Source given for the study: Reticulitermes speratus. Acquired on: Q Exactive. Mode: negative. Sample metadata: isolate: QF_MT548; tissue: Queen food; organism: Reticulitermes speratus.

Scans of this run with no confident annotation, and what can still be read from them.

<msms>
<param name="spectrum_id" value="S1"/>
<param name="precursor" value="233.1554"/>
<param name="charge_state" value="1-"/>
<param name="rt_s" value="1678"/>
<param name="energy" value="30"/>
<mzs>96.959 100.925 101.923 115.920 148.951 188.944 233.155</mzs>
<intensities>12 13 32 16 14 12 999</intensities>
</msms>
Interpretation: Likely inorganic or metal-containing ion.

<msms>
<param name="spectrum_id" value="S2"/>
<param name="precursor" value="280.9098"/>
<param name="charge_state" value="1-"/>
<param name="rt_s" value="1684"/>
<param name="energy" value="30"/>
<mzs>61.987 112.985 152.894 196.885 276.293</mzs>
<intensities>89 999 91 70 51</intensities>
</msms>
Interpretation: Likely inorganic or metal-containing ion. This scan alone may not settle the call.

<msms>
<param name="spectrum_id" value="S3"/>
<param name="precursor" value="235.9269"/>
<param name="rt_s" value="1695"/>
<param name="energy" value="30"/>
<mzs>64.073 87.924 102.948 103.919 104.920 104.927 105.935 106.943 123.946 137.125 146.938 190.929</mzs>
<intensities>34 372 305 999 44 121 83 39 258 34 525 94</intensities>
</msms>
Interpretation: Likely inorganic or metal-containing ion.

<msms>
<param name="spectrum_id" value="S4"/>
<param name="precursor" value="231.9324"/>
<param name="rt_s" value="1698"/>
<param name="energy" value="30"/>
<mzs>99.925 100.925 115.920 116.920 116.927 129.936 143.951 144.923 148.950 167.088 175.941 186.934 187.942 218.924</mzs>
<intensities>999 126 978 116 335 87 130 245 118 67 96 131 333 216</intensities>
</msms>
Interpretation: Likely inorganic or metal-containing ion.

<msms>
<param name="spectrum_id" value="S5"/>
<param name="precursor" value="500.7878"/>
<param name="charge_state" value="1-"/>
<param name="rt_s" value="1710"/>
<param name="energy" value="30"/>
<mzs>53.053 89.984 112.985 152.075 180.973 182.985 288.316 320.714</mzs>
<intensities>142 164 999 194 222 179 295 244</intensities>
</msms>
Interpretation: Likely inorganic or metal-containing ion.

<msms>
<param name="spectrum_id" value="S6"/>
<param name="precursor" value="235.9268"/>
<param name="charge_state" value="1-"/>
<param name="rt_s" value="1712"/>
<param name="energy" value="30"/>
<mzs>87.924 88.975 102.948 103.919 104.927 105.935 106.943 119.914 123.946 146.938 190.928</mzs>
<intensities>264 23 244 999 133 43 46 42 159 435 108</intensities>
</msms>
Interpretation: Likely inorganic or metal-containing ion.

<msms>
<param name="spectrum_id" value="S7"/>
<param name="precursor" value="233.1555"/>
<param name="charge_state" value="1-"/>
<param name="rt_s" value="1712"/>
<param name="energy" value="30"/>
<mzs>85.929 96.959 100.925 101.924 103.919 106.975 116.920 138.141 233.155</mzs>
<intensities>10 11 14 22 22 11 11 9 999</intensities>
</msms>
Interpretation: Likely inorganic or metal-containing ion.

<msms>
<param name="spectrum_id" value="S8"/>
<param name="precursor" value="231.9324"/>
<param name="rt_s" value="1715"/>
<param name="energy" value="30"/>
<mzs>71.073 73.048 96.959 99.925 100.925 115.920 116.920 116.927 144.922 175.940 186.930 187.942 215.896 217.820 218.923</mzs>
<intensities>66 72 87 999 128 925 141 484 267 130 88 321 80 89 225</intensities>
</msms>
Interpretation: Likely inorganic or metal-containing ion.

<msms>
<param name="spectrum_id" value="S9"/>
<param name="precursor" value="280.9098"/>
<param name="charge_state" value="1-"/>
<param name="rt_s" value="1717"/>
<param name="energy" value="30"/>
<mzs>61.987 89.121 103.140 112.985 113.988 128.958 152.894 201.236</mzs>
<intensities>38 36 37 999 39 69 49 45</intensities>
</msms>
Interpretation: Likely inorganic or metal-containing ion.

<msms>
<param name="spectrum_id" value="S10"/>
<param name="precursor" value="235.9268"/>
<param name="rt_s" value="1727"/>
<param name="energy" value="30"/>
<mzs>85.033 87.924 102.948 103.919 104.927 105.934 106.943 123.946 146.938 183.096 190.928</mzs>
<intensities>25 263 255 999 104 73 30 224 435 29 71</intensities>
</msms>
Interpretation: Likely inorganic or metal-containing ion.

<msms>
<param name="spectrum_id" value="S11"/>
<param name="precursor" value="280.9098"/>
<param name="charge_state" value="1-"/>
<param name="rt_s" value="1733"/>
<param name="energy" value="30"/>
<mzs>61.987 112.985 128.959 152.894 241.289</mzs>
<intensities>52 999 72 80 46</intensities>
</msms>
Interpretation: Likely inorganic or metal-containing ion.

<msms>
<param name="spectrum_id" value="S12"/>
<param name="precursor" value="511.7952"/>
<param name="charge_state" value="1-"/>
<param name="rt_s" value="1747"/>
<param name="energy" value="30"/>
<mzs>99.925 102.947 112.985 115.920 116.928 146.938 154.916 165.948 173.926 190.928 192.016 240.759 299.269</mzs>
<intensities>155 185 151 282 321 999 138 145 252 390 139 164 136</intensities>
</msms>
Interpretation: Likely inorganic or metal-containing ion.

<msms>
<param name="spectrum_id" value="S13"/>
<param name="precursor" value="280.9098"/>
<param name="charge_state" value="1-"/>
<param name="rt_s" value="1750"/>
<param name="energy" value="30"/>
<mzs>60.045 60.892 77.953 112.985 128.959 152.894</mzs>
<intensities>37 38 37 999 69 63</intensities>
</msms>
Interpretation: Likely inorganic or metal-containing ion.

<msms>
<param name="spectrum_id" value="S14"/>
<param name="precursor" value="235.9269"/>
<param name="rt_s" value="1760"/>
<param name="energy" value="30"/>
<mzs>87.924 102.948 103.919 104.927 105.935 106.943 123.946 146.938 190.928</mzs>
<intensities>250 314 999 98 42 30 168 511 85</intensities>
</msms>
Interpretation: Likely inorganic or metal-containing ion.

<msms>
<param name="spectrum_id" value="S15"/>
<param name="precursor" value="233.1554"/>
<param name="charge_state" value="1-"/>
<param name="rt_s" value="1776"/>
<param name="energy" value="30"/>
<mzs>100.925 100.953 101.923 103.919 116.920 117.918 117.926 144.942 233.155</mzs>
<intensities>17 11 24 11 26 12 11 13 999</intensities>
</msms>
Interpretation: Likely inorganic or metal-containing ion.

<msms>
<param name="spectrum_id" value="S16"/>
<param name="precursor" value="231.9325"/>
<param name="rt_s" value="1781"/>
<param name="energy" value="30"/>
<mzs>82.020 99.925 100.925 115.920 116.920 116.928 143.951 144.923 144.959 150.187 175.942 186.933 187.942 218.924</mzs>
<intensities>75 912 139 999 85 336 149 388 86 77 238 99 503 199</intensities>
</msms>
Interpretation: Likely inorganic or metal-containing ion.

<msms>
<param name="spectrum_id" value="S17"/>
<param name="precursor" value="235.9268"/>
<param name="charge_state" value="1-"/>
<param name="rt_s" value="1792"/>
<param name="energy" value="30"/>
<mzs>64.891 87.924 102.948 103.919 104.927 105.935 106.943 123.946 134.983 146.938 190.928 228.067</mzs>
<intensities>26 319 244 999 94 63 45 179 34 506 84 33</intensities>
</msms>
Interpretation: Likely inorganic or metal-containing ion.

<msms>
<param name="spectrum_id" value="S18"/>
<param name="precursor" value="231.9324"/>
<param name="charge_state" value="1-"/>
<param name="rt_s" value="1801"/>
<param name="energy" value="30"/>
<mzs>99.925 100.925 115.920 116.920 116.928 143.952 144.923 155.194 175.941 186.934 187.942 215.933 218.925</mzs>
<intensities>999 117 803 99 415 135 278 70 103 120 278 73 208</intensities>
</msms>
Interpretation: Likely inorganic or metal-containing ion.

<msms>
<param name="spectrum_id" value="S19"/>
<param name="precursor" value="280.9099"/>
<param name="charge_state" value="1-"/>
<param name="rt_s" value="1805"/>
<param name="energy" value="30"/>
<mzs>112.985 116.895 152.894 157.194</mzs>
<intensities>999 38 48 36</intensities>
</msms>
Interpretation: Likely inorganic or metal-containing ion.

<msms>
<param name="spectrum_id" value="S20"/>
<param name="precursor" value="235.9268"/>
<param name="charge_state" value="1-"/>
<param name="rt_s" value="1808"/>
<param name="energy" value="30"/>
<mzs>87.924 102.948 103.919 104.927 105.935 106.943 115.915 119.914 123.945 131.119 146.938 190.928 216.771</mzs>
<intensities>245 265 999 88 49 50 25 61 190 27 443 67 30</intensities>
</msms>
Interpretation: Likely inorganic or metal-containing ion.

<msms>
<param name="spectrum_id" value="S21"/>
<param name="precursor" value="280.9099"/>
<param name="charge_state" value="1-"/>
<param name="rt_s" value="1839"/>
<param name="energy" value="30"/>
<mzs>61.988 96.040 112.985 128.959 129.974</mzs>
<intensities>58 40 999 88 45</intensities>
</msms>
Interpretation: Likely inorganic or metal-containing ion.

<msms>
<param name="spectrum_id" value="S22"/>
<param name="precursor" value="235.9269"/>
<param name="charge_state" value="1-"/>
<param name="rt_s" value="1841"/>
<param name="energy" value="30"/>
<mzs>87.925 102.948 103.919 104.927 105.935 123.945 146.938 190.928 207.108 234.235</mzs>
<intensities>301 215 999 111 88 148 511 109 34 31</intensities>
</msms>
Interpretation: Likely inorganic or metal-containing ion.
